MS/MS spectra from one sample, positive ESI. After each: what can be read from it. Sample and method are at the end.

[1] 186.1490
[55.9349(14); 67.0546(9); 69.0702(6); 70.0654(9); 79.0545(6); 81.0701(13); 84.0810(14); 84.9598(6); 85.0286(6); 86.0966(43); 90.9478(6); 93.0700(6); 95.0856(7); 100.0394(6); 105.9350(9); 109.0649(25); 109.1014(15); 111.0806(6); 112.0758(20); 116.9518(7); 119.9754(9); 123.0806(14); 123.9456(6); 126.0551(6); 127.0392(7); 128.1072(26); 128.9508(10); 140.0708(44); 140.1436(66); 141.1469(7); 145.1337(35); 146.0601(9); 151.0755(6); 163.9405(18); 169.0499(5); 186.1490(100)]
Likely formula C10H19NO2 ([M+H]+, ion C10H20NO2+). (p = 0.83). Elutes at 0.8 min.
Peaks: 67.0546 C5H7+; 69.0702 C5H9+; 70.0654 C4H8N+; 79.0545 C6H7+; 81.0701 C6H9+; 84.0810 C5H10N+; 85.0286 C4H5O2+; 86.0966 C5H12N+; 93.0700 C7H9+ (loss of C3H11NO2); 95.0856 C7H11+ (loss of C3H9NO2); 100.0394 C4H6NO2+ (loss of C6H14); 109.0649 C7H9O+ (loss of C3H11NO); 109.1014 C8H13+ (loss of C2H7NO2); 111.0806 C7H11O+ (loss of C3H9NO); 112.0758 C6H10NO+ (loss of C4H10O); 123.0806 C8H11O+ (loss of C2H9NO); 128.1072 C7H14NO+ (loss of C3H6O); 140.1436 C9H18N+ (loss of CH2O2); 186.1490 C10H20NO2+ (precursor)

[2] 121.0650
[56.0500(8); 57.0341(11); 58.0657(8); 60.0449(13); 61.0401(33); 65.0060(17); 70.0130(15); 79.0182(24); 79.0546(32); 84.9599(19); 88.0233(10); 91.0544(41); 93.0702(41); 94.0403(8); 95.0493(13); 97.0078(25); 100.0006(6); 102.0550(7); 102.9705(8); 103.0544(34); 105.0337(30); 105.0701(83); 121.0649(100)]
Ion formula C8H9O+; adduct and structure open. (p = 1.00). Elutes at 0.8 min.
Peaks: 57.0341 C3H5O+ (loss of C5H4); 79.0182 C5H3O+ (loss of C3H6); 79.0546 C6H7+ (loss of C2H2O); 91.0544 C7H7+ (loss of CH2O); 93.0702 C7H9+ (loss of CO); 95.0493 C6H7O+ (loss of C2H2); 103.0544 C8H7+ (loss of H2O); 105.0337 C7H5O+ (loss of CH4); 121.0649 C8H9O+ (precursor)

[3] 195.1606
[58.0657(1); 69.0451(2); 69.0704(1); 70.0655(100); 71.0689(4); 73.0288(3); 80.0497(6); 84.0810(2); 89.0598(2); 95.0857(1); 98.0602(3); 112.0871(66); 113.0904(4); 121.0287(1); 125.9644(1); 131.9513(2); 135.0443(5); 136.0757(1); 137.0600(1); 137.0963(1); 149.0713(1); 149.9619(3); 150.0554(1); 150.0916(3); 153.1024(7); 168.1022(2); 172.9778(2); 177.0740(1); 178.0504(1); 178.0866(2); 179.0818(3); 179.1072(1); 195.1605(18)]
Tentative composition C10H19N4+. (p = 0.53). Elutes at 0.8 min.
Peaks: 70.0655 C4H8N+; 80.0497 C5H6N+; 112.0871 C5H10N3+ (loss of C5H9N); 195.1605 C10H19N4+ (precursor)

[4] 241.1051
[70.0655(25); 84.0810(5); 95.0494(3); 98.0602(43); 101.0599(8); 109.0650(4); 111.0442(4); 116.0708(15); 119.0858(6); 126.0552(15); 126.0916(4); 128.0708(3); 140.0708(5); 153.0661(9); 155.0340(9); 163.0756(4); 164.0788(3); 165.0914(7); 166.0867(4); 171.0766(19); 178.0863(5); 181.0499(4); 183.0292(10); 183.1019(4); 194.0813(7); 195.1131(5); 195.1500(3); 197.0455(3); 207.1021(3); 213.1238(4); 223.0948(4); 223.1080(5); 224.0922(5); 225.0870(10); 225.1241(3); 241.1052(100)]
Small ions: 171.0766 C7H11N2O3+, 166.0867 C9H12NO2+, 116.0708 C5H10NO2+, 101.0599 C5H9O2+, 98.0602 C5H8NO+, 84.0810 C5H10N+, 70.0655 C4H8N+. Ranked ion formulas (unconfirmed): C8H13N6O3+ 0.28. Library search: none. Elutes at 0.8 min.

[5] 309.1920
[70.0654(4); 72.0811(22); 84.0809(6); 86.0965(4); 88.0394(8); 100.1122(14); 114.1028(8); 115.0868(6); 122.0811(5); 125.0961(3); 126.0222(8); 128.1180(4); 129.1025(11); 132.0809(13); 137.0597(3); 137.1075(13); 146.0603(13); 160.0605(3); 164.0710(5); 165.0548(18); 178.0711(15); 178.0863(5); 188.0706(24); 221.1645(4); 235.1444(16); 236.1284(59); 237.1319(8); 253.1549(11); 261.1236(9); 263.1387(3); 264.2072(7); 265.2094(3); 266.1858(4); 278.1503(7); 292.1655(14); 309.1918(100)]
Neutral losses: NH3 to 292.1655, CH5N to 278.1503. Ranked ion formulas (unconfirmed): C15H25N4O3+ 0.86. Top candidate: [M+H]+ of C15H24N4O3. Under C15H25N4O3+: fragments: 292.1655 C15H22N3O3+, 278.1503 C14H20N3O3+, 266.1858 C14H24N3O2+, 263.1387 C14H19N2O3+, 253.1549 C13H21N2O3+, 236.1284 C13H18NO3+, 235.1444 C13H19N2O2+, 221.1645 C13H21N2O+, 178.0863 C10H12NO2+, 165.0548 C9H9O3+, 164.0710 C9H10NO2+, 146.0603 C9H8NO+, 137.1075 C8H13N2+, 137.0597 C8H9O2+, 132.0809 C9H10N+, 129.1025 C6H13N2O+, 128.1180 C6H14N3+, 125.0961 C8H13O+, 122.0811 C4H12NO3+, 115.0868 C5H11N2O+, 114.1028 C5H12N3+, 100.1122 C6H14N+, 88.0394 C3H6NO2+, 86.0965 C5H12N+, 84.0809 C5H10N+, 72.0811 C4H10N+, 70.0654 C4H8N+. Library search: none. Elutes at 0.8 min.

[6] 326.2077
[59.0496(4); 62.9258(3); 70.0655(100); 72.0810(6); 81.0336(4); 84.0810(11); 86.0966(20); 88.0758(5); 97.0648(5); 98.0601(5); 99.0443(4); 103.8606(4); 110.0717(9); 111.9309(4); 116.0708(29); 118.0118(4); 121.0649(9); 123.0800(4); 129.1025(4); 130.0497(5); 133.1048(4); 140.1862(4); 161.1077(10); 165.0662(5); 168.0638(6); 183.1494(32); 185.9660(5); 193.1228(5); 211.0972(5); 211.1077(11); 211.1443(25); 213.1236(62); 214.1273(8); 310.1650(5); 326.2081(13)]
Tentatively Ile-Pro-Pro, CCC(C)C(N)C(=O)N1CCCC1C(=O)N1CCCC1C(=O)O or a related isomer (C16H27N3O4, [M+H]+). (p = 0.54). Elutes at 0.9 min.
Structure candidates for C16H27N3O4 [M+H]+, most likely first: Ile-Pro-Pro, CCC(C)C(N)C(=O)N1CCCC1C(=O)N1CCCC1C(=O)O (0.54); Leu-Pro-Pro, CC(C)CC(N)C(=O)N1CCCC1C(=O)N1CCCC1C(=O)O (0.13); not listed (0.33)
Peaks: 70.0655 C4H8N+; 72.0810 C4H10N+; 84.0810 C5H10N+; 86.0966 C5H12N+; 88.0758 C4H10NO+; 97.0648 C6H9O+; 98.0601 C5H8NO+; 99.0443 C5H7O2+; 110.0717 C5H8N3+; 116.0708 C5H10NO2+; 121.0649 C8H9O+; 129.1025 C6H13N2O+; 130.0497 C5H8NO3+; 161.1077 C10H13N2+; 165.0662 C8H9N2O2+; 183.1494 C10H19N2O+; 193.1228 C12H17O2+; 211.0972 C11H15O4+; 211.1077 C10H15N2O3+; 211.1443 C11H19N2O2+; 213.1236 C10H17N2O3+; 326.2081 C16H28N3O4+ (precursor)

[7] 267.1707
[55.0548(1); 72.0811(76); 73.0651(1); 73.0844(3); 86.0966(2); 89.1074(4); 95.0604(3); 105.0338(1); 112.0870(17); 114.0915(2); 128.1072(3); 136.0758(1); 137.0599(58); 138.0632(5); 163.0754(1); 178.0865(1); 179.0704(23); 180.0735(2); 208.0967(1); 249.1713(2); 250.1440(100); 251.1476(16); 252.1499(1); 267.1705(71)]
[M+H]+ of C14H22N2O3, probably COc1cc(CCC(=O)NCCCCN)ccc1O. Class: Phenols. (p = 0.76). Elutes at 0.9 min.
Structure candidates for C14H22N2O3 [M+H]+, most likely first: COc1cc(CCC(=O)NCCCCN)ccc1O (0.76); not listed (0.24)
Peaks: 72.0811 C4H10N+; 137.0599 C8H9O2+; 179.0704 C10H11O3+ (loss of C4H12N2); 250.1440 C14H20NO3+ (loss of NH3); 267.1705 C14H23N2O3+ (precursor)

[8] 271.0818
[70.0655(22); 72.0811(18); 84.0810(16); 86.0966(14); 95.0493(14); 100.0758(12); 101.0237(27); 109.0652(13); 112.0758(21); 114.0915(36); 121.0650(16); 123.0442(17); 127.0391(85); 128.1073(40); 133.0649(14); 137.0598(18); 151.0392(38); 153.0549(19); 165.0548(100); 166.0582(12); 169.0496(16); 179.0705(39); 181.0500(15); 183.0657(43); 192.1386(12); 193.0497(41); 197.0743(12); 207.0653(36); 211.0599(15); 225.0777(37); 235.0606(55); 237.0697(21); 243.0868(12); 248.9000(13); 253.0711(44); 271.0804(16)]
Neutral losses: H2O to 253.0711, 2 H2O to 235.0606, C2H4O2 to 211.0599, CH2O2 + H2O to 207.0653. Small ions: 169.0496 C8H9O4+, 153.0549 C8H9O3+, 127.0391 C6H7O3+, 123.0442 C7H7O2+, 121.0650 C8H9O+, 112.0758 C6H10NO+, 109.0652 C7H9O+, 101.0237 C4H5O3+, 100.0758 C5H10NO+, 95.0493 C6H7O+, 84.0810 C5H10N+, 70.0655 C4H8N+. No formula scored well. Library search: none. Elutes at 0.9 min.

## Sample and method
Sample origin: Mus musculus
Instrument: Q Exactive
Material: feces
Method: C18 positive mode DDA Q Exactive
Data set: Maternal Infant Mouse Antibiotics
